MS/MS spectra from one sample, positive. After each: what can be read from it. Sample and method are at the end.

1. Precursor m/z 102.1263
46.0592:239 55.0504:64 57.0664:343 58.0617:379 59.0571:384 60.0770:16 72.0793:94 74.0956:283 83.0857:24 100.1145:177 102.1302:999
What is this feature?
Neutral losses: C2H4 to 74.0956. Small ions: 74.0956 C4H12N+. Elutes at 845 s.

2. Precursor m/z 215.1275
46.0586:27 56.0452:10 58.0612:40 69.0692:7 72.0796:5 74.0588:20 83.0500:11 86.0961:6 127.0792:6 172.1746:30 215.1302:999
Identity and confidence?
Small ions: 86.0961 C5H12N+, 83.0500 C5H7O+, 72.0796 C4H10N+, 69.0692 C5H9+. Possible markers: 86.0961 (leucine or isoleucine immonium). Elutes at 880 s.

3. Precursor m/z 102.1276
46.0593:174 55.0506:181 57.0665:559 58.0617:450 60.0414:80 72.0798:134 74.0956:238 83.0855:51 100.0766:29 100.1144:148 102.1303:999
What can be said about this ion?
Small ions: 74.0956 C4H12N+, 72.0798 C4H10N+. Elutes at 836 s.

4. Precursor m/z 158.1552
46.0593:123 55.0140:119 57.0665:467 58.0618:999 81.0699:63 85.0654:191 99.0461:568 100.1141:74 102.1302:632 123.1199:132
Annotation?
Neutral losses: H2O + NH3 to 123.1199. Elutes at 821 s.

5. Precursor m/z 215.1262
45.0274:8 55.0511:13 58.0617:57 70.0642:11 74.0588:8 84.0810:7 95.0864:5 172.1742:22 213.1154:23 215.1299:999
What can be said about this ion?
Small ions: 84.0810 C5H10N+, 70.0642 C4H8N+. Possible markers: 70.0642 (proline immonium). Elutes at 873 s.

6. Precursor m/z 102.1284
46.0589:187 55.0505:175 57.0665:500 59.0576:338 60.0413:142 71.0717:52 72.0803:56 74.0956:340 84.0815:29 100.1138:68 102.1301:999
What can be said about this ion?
Small ions: 74.0956 C4H12N+, 72.0803 C4H10N+. Elutes at 816 s.

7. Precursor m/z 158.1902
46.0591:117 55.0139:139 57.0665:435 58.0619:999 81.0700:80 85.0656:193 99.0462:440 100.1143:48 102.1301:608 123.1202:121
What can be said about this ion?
Not annotated. Elutes at 867 s.

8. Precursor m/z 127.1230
46.0594:92 54.0298:45 55.0504:480 57.0667:270 60.0419:135 69.0686:176[C5H9+] 72.0798:999[C4H10N+] 82.0652:45[C5H8N+] 86.0972:67[C5H12N+] 99.0946:42
Which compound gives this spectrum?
Likely formula C7H14N2 ([M+H]+, ion C7H15N2+). This scan alone may not settle the call. Elutes at 909 s.

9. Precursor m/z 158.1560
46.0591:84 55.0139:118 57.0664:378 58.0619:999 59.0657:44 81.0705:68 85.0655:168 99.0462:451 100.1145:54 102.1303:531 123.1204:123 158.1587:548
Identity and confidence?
Neutral losses: H2O + NH3 to 123.1204. Small ions: 85.0655 C5H9O+. Elutes at 903 s.

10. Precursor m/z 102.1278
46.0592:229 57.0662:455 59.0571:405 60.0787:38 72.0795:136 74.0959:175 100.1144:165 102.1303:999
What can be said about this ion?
Neutral losses: C2H4 to 74.0959. Small ions: 74.0959 C4H12N+. Elutes at 811 s.

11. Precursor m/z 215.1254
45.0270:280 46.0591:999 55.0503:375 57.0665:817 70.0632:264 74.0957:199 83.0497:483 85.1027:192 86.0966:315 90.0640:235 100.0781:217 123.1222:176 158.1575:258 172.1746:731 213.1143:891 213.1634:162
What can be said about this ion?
Small ions: 86.0966 C5H12N+, 74.0957 C4H12N+. Possible markers: 86.0966 (leucine or isoleucine immonium). Elutes at 862 s.

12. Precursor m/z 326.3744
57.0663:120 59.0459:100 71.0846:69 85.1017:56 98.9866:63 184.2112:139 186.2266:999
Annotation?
Small ions: 85.1017 C6H13+, 71.0846 C5H11+. Elutes at 895 s.

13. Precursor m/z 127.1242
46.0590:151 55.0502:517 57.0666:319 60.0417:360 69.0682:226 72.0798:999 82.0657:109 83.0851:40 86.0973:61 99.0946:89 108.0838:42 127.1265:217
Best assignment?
Small ions: 86.0973 C5H12N+, 82.0657 C5H8N+. Elutes at 850 s.

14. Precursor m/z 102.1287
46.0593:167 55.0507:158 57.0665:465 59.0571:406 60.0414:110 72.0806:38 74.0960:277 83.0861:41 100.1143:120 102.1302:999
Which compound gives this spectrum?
Small ions: 74.0960 C4H12N+, 72.0806 C4H10N+. Elutes at 831 s.

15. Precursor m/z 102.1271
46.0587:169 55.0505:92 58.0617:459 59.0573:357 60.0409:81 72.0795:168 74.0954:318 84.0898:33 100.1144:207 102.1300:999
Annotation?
Neutral losses: C2H4 to 74.0954. Small ions: 74.0954 C4H12N+. Elutes at 839 s.

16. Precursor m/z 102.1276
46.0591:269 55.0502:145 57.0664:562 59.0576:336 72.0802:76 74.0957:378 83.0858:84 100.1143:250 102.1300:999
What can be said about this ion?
Small ions: 74.0957 C4H12N+, 72.0802 C4H10N+. Elutes at 887 s.

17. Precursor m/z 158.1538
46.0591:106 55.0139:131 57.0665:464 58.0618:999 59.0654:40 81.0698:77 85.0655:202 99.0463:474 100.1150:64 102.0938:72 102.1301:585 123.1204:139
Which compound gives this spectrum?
Tentative composition C9H20NO+. This scan alone may not settle the call. Some main peaks are unassigned, so the spectrum may be mixed. Elutes at 888 s.

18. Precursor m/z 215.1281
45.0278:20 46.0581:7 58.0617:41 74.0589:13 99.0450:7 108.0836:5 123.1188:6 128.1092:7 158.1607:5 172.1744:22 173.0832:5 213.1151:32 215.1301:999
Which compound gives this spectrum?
Neutral losses: C3H6 to 173.0832. Small ions: 99.0450 C5H7O2+. Elutes at 808 s.

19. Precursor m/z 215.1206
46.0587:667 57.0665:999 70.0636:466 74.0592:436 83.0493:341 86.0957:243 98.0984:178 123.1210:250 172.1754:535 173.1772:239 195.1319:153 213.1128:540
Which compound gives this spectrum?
Small ions: 86.0957 C5H12N+, 74.0592 C3H8NO+. Possible markers: 86.0957 (leucine or isoleucine immonium). Elutes at 846 s.

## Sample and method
Sample origin: Taonia atomaria
Acquired on: LCMS-qTOF
Preparation in this study: Algal surface extracted for 5 s in methanol; analysed by LC-qTOF mass spectrometry.
Run details: material: algal surface extract; extract: methanol, 5 s surface dip
Data set: Taonia atomaria EMPREINTES project
Keywords: Seaweed Surface Metabolomics
